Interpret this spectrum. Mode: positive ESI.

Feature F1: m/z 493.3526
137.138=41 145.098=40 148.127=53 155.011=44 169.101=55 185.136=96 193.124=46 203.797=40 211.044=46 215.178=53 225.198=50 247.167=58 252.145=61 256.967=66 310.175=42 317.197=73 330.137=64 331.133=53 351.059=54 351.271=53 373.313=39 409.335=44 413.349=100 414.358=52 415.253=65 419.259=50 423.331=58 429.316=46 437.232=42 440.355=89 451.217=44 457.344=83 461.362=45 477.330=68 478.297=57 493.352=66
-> Tentative composition C24H49N2O8+. This ion alone may not settle the call. RT 309 s.

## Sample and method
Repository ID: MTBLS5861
